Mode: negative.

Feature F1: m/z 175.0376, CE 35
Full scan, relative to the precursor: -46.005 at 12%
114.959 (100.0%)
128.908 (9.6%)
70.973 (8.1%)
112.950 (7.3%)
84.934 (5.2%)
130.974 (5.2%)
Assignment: Reads as inorganic or metal-containing ion. tR 1039 s.

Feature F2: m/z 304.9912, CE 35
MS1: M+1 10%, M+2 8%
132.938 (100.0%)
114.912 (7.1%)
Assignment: Reads as inorganic or metal-containing ion. tR 979 s.

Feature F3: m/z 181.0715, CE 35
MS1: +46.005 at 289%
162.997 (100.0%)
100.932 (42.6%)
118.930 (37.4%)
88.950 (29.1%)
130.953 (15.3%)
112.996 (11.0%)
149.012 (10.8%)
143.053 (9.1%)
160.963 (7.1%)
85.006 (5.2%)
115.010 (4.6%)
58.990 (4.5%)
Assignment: Ion formula probably C6H13O6-. Some main peaks are unassigned, so the spectrum may be mixed. tR 1080 s.

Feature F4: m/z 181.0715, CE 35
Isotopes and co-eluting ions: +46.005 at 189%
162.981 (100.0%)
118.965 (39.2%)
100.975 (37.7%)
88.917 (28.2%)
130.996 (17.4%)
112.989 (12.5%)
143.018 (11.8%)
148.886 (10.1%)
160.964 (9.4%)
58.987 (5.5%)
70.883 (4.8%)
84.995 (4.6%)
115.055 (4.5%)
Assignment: Ion formula probably C6H13O6-. A better scan would help confirm this. Some main peaks are unassigned, so the spectrum may be mixed. tR 1049 s.

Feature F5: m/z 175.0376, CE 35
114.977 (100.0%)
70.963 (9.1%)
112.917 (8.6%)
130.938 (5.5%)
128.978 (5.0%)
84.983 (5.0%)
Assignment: Reads as inorganic or metal-containing ion. The spectrum may be mixed. tR 1065 s.

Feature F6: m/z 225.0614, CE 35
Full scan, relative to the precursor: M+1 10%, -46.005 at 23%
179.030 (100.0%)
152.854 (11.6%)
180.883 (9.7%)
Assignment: Ion formula probably C7H13O8-. Some main peaks are unassigned, so the spectrum may be mixed. tR 1027 s.

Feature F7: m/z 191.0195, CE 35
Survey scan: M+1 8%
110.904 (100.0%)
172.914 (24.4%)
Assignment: Reads as inorganic or metal-containing ion. A better scan would help confirm this. tR 1062 s.

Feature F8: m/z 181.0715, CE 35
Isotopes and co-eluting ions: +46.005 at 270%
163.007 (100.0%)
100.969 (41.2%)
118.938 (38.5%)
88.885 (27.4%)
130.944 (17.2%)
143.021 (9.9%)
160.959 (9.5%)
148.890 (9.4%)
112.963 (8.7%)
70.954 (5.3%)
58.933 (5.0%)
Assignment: Ion formula probably C6H13O6-. Some main peaks are unassigned, so the spectrum may be mixed. tR 968 s.

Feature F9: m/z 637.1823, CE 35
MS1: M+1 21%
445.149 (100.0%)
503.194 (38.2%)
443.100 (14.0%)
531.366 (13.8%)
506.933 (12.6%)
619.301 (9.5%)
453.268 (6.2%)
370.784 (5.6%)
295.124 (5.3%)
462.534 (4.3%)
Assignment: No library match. Candidate ion formulas, none certain: C35H29N2O10- (48% of fragment height). tR 946 s.

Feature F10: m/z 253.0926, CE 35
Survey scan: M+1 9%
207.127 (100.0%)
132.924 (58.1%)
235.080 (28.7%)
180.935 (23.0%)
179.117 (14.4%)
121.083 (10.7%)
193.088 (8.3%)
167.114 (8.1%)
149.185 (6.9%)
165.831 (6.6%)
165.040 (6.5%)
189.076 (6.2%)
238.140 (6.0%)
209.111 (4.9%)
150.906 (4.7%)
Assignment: Ion formula probably C9H17O8-. Some main peaks are unassigned, so the spectrum may be mixed. tR 977 s.

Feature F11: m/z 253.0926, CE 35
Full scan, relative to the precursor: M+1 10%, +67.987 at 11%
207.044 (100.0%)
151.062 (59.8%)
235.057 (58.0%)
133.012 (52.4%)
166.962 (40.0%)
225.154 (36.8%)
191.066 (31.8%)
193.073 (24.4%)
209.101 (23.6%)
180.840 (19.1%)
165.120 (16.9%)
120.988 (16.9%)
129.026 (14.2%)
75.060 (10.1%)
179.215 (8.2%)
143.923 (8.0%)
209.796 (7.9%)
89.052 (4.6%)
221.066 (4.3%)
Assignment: Ion formula probably C9H17O8-. Some main peaks are unassigned, so the spectrum may be mixed. tR 1031 s.

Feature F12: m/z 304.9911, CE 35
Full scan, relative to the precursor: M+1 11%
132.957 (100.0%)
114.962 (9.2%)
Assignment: Reads as inorganic or metal-containing ion. tR 953 s.

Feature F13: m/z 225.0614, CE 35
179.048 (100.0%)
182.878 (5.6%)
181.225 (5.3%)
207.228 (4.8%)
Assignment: Ion formula probably C7H13O8-. A better scan would help confirm this. Some main peaks are unassigned, so the spectrum may be mixed. The spectrum may be mixed. tR 971 s.

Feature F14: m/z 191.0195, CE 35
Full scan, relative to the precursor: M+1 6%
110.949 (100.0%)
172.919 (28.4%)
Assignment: Ion formula probably C6H7O7-. Some main peaks are unassigned, so the spectrum may be mixed. tR 980 s.

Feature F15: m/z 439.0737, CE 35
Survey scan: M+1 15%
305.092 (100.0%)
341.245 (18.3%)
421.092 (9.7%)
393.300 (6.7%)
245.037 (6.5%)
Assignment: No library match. Candidate ion formulas, none certain: C16H15N4O11- (42% of fragment height); C23H14F3N2O2S- (45% of fragment height); C14H20N2O12P- (45% of fragment height). tR 1000 s.

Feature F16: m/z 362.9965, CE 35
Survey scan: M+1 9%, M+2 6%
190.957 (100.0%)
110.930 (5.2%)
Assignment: Reads as inorganic or metal-containing ion. tR 989 s.

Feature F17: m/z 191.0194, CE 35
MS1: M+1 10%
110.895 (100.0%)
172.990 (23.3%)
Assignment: Ion formula probably C6H7O7-. A better scan would help confirm this. Some main peaks are unassigned, so the spectrum may be mixed. tR 1039 s.

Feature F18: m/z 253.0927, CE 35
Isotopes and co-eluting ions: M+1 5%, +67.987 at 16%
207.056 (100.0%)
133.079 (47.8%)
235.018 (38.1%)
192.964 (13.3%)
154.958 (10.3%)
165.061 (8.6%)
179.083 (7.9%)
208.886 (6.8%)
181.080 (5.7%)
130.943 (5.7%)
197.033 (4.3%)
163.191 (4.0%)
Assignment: Ion formula probably C9H17O8-. Some main peaks are unassigned, so the spectrum may be mixed. tR 1004 s.

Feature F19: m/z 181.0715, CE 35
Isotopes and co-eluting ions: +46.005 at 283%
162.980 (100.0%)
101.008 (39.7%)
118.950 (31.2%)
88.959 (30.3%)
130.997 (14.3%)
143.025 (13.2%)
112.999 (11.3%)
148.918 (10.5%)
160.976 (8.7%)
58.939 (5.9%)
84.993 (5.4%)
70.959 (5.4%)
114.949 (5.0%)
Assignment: Ion formula probably C6H13O6-. Some main peaks are unassigned, so the spectrum may be mixed. tR 999 s.

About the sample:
Listed for the study as a whole: Petroselinum crispum, blank sample
Mass spectrometer: LTQ-FT (Thermo Fisher Scientific)
Sample metadata: organism: Petroselinum crispum; treatment: cultivation shelf grown, 15N labeled; cultivar: Paramount; tissue: root
Title: LC-MS analysis of parsley
Repository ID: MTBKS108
